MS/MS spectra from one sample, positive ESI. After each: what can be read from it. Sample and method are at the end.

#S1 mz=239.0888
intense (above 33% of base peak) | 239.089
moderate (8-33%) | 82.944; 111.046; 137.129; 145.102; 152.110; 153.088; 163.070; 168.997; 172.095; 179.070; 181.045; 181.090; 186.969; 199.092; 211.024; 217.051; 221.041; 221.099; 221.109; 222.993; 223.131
Mass differences fit C3H2O3 to 153.088. Retention 48 s.

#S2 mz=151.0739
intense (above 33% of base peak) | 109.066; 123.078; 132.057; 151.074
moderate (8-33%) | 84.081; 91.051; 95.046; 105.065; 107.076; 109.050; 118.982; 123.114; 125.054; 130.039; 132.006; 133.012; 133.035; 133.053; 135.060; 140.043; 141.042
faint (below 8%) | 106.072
Mass differences fit CO to 123.078. Low-mass fragments fit 84.081 C5H10N+. Commonly read as 84.081 (lysine or pipecolate immonium), though other structures fit. Retention 137 s.

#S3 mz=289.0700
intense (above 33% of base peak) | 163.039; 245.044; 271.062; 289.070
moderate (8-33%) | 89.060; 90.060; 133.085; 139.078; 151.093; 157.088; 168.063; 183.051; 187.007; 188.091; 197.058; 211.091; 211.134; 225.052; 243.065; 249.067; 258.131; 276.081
Best ion formula, uncertain: C15H13O6+. Retention 150 s.

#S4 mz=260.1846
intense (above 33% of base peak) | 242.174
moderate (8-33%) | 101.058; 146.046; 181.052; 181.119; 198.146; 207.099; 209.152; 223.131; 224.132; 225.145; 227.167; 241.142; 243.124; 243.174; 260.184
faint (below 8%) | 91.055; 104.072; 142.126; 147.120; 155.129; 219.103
Best ion formula, uncertain: C13H26NO4+. This scan alone may not settle the call. Retention 183 s.

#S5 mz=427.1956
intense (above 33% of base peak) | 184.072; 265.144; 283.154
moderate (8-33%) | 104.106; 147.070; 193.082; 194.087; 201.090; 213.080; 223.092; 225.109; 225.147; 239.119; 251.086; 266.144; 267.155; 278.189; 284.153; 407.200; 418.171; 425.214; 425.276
Mass differences fit C6H10O5 to 265.144. Low-mass fragments fit 104.106 C5H14NO+. Retention 185 s.

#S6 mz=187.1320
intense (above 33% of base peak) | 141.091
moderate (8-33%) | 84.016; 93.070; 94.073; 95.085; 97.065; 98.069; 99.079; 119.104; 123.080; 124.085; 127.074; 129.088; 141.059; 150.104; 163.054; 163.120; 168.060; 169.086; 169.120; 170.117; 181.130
Best ion formula, uncertain: C10H19O3+. This scan alone may not settle the call. Retention 189 s.

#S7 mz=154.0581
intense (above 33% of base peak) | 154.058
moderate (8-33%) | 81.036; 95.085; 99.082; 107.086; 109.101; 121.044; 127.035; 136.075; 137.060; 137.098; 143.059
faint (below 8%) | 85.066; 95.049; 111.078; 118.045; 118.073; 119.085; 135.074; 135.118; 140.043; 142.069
Unknown. Retention 194 s.

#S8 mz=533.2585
intense (above 33% of base peak) | 133.100 [C10H13+]; 191.142 [C13H19O+]; 209.153 [C13H21O2+]
moderate (8-33%) | 107.084; 127.108; 134.103; 135.079; 137.095; 149.131; 165.092 [C10H13O2+]; 173.133 [C13H17+]; 192.147; 193.159 [C13H21O+]; 210.155; 211.170 [C13H23O2+]; 212.176; 265.139; 267.156; 291.115 [C23H15+]
faint (below 8%) | 135.114; 138.103; 277.139
C25H41O12+; most likely C25H40O12 as [M+H]+. No structure assigned. Likely class: Fatty Acyls. (p = 0.84). Retention 206 s.

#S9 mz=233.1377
intense (above 33% of base peak) | 151.074 [C9H11O2+ (C2H10O3 lost)]; 197.116 [C11H17O3+ (2 H2O lost)]; 215.127 [C11H19O4+ (H2O lost)]
moderate (8-33%) | 87.045; 91.052; 95.085 [C7H11+]; 99.082; 105.071 [C8H9+]; 117.093; 123.080 [C8H11O+]; 124.084; 151.112 [C10H15O+ (CH6O4 lost)]; 152.077; 169.084; 172.093; 173.101; 179.104; 187.095; 198.122; 205.085; 216.133
faint (below 8%) | 157.984
C11H21O5+; most likely C11H20O5 as [M+H]+. No structure assigned. This scan alone may not settle the call. (p = 0.74). Retention 211 s.
Chance of each structure for C11H20O5 [M+H]+: 0.14 9-(2-hydroxyethoxy)-9-oxononanoic acid, O=C(O)CCCCCCCC(=O)OCCO (in silico); 0.86 none of these

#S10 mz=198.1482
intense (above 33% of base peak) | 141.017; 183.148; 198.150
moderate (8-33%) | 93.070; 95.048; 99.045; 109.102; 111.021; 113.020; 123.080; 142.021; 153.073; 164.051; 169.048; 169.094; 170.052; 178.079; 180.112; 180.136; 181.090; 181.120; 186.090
Best ion formula, uncertain: C11H20NO2+. Retention 221 s.

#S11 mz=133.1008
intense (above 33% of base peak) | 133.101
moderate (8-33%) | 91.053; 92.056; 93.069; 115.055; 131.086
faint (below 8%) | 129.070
Best ion formula, uncertain: C10H13+. Retention 241 s.

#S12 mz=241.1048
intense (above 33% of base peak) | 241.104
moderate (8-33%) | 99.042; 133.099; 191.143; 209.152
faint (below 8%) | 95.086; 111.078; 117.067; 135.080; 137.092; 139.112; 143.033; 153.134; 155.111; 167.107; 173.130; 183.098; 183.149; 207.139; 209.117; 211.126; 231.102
Low-mass fragments fit 139.112 C9H15O+, 95.086 C7H11+. Retention 246 s.

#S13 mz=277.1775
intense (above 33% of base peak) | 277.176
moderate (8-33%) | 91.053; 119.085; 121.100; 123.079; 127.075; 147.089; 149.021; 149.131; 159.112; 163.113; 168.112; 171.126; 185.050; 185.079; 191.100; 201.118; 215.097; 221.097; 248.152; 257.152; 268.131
Best ion formula, uncertain: C15H26NaO3+. Retention 257 s.

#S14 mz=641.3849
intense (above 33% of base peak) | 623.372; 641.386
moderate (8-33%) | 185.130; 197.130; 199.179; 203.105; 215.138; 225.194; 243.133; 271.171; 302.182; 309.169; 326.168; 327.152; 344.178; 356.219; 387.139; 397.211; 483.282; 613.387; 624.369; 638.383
Mass differences fit H2O to 623.372, CO to 613.387. Retention 271 s.

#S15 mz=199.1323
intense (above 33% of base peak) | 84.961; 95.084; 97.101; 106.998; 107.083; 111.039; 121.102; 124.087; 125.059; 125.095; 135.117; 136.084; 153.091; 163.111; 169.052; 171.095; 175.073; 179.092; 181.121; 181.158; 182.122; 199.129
Mass differences fit H2O to 181.121, 2 H2O to 163.111, C2H6O to 153.091, CH2O2 + H2O to 135.117. Low-mass fragments fit 135.117 C10H15+, 121.102 C9H13+, 97.101 C7H13+. Retention 280 s.

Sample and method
Listed for the study as a whole: Homo sapiens, environmental samples
Mass spectrometer: maXis
Study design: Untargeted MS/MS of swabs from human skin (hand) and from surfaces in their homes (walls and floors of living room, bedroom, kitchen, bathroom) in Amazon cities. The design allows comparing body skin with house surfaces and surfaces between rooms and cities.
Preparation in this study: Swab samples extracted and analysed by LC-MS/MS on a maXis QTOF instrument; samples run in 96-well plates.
Material: house floor surface
Study: Amazon skin and environmental samples
Tags: Amazon, skin, environment
Repository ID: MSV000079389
